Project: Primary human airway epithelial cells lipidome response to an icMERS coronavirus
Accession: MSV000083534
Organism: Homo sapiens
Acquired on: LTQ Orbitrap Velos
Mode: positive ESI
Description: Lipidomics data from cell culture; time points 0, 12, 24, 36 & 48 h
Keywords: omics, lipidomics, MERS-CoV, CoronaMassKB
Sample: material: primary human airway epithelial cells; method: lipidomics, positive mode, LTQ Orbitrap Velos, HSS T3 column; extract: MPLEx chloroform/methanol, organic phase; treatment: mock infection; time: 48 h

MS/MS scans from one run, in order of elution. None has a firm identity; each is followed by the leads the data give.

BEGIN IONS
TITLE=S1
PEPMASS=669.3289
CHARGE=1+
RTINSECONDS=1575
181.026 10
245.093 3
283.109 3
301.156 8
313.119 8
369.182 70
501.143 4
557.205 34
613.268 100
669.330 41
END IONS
Precursor loses C4H8 to 613.268. Ranked ion formulas (unconfirmed): C41H46N2NaO5+, score 0.19. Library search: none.

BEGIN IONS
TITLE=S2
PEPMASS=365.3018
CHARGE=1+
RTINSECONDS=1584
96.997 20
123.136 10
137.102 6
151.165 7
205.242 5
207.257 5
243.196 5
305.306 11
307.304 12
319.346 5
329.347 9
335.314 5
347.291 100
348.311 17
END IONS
Tentative composition C23H41O3+. A better scan would help confirm this.

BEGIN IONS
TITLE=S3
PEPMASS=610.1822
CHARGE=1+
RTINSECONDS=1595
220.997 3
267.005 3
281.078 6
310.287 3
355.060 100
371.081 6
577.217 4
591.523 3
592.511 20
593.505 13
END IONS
Reads as siloxane background ion. A better scan would help confirm this. (p = 0.93)

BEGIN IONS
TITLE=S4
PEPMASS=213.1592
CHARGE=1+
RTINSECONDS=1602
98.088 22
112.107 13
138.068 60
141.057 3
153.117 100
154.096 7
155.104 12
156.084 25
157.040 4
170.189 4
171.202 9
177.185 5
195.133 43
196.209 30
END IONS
Ion formula C11H21N2O2+; adduct and structure open. A better scan would help confirm this. Much of the strong signal is not assigned to this ion.

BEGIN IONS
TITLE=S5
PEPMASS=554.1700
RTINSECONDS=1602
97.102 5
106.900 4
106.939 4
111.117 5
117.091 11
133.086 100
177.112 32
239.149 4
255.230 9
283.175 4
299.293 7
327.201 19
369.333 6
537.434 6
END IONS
Small ions: 117.091 C6H13O2+, 97.102 C7H13+. No confident formula. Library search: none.

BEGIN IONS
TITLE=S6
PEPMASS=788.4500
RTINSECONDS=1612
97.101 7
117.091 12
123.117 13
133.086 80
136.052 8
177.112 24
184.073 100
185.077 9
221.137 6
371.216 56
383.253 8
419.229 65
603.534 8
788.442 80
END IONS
Small ions: 123.117 C9H15+, 97.101 C7H13+. No confident formula. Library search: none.

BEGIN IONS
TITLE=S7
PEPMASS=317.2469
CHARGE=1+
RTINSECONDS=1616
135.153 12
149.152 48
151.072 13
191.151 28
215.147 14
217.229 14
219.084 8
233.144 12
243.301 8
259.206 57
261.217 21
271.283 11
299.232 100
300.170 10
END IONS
Tentative composition C21H33O2+. Much of the strong signal is not assigned to this ion.

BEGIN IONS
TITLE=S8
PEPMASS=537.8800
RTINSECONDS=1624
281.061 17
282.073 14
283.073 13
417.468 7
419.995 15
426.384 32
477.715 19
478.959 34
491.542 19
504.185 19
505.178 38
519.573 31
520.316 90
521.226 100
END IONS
Reads as inorganic or metal-containing ion. A better scan would help confirm this. (p = 0.78)

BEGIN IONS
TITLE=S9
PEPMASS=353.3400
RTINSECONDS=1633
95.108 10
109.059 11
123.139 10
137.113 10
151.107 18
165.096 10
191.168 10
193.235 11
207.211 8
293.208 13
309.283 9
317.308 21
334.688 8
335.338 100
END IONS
Ion formula C23H45O2+; adduct and structure open. A better scan would help confirm this. Much of the strong signal is not assigned to this ion.

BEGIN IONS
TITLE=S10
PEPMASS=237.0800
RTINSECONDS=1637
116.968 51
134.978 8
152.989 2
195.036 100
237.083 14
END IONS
Likely calcium adduct ion: CaC8H21O3S+. (p = 0.93)

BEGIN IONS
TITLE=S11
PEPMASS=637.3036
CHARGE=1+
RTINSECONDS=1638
147.117 11 C11H15+
189.163 2
239.046 7 C11H12O4P+
295.108 4
337.023 56 C11H15O8P2+
393.085 59 C15H23O8P2+
469.116 21 C21H27O8P2+
525.179 81 C25H35O8P2+
581.241 100 C29H43O8P2+ (C4H8 lost)
637.309 4 C33H51O8P2+ precursor
END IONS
Tentative composition C33H51O8P2+. (p = 0.58).
Structure candidates for C33H50O8P2 [M+H]+, most likely first: CC(C)(C)c1ccc(OP2(=O)OCC3(CO2)COP(=O)(Oc2ccc(C(C)(C)C)cc2C(C)(C)C)OC3)c(C(C)(C)C)c1 (0.42); other (0.58)

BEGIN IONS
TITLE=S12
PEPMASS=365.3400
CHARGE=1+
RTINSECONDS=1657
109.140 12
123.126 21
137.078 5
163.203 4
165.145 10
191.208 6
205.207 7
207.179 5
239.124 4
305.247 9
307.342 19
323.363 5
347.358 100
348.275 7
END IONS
Ion formula C24H45O2+; adduct and structure open. A better scan would help confirm this. Much of the strong signal is not assigned to this ion.

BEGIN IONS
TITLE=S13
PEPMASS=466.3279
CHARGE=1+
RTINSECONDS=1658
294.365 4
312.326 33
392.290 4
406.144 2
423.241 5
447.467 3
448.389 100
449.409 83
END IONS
Ion formula C23H49NO6P+; adduct and structure open. A better scan would help confirm this. Much of the strong signal is not assigned to this ion.

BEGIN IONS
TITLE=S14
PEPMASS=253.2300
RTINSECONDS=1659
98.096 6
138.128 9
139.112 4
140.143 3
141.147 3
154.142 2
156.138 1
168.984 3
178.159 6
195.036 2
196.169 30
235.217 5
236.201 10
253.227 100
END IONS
No confident formula. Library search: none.

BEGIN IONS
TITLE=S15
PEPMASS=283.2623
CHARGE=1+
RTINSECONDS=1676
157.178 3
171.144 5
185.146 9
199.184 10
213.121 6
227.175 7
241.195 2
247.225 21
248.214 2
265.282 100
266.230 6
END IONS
Ion formula C18H35O2+; adduct and structure open. A better scan would help confirm this. Much of the strong signal is not assigned to this ion.

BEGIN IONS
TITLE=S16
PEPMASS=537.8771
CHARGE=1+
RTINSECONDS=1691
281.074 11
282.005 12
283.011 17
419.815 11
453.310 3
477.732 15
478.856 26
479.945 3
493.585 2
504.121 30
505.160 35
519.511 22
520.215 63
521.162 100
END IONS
Reads as inorganic or metal-containing ion. A better scan would help confirm this. (p = 0.78)

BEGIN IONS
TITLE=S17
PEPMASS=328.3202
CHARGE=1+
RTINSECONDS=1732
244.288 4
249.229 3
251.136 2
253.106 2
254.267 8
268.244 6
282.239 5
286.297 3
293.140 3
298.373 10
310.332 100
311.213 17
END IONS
Tentative composition C20H42NO2+. Much of the strong signal is not assigned to this ion.

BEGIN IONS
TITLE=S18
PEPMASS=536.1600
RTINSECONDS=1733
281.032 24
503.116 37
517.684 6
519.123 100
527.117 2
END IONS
Reads as siloxane background ion. A better scan would help confirm this. (p = 0.93)

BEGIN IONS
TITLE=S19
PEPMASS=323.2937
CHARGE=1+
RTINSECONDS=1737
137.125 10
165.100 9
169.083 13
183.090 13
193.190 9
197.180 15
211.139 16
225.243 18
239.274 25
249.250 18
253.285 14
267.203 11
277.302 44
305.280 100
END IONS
Ion formula C21H39O2+; adduct and structure open. A better scan would help confirm this. Much of the strong signal is not assigned to this ion.

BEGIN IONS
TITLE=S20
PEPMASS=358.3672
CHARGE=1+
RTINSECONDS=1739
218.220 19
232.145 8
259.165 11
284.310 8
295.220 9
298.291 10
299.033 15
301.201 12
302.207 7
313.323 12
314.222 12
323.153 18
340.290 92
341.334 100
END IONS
Tentative composition C22H48NO2+.

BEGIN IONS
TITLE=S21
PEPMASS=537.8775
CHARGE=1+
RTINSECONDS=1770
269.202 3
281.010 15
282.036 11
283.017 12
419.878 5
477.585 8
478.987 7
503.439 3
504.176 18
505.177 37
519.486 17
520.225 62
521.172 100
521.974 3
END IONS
Reads as inorganic or metal-containing ion. A better scan would help confirm this. (p = 0.78)

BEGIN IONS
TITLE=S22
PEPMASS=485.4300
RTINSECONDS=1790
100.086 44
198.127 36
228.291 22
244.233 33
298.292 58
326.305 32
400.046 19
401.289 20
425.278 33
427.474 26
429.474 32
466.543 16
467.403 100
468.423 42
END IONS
Small ions: 100.086 C4H10N3+. No confident formula. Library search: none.

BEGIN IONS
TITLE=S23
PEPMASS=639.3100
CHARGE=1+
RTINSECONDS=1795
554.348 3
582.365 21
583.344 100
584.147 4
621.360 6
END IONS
Tentative composition C44H39N4O+. A better scan would help confirm this. Much of the strong signal is not assigned to this ion.

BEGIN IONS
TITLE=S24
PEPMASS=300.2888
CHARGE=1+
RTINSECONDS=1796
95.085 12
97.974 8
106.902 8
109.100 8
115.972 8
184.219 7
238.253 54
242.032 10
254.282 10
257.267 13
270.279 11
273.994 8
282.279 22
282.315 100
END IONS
Ion formula C18H38NO2+; adduct and structure open.

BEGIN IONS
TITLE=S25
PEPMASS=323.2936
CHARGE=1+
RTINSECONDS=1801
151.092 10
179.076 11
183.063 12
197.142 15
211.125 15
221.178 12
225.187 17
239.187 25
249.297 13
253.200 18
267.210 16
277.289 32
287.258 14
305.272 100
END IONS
Ion formula C21H39O2+; adduct and structure open. A better scan would help confirm this. Much of the strong signal is not assigned to this ion.

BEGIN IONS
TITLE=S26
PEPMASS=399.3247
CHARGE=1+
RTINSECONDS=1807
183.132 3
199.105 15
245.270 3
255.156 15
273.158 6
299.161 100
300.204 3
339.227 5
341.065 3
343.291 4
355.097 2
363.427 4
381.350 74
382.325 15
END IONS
Tentative composition C27H43O2+. A better scan would help confirm this. Much of the strong signal is not assigned to this ion.

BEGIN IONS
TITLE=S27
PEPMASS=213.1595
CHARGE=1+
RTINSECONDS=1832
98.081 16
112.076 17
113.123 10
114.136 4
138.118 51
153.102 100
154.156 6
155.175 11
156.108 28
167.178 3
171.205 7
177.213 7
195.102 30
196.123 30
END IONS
Ion formula C11H21N2O2+; adduct and structure open. A better scan would help confirm this. Much of the strong signal is not assigned to this ion.

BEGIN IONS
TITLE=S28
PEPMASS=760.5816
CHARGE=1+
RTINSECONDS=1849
184.000 100 C3H7NO6P+
281.014 14
282.066 5
283.045 6
429.246 5
503.170 4
505.133 11
575.577 7 C39H75O2+
700.208 4
716.298 4
717.429 5
724.586 4
742.408 8
743.311 10
END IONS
Probably PC 34:1, C42H82NO8P, as [M+H]+. (p = 0.83)

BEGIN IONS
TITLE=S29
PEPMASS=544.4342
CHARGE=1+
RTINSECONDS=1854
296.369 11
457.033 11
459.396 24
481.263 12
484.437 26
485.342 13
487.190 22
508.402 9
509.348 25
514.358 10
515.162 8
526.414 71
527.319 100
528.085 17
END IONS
Tentative composition C34H58NO4+. Much of the strong signal is not assigned to this ion.
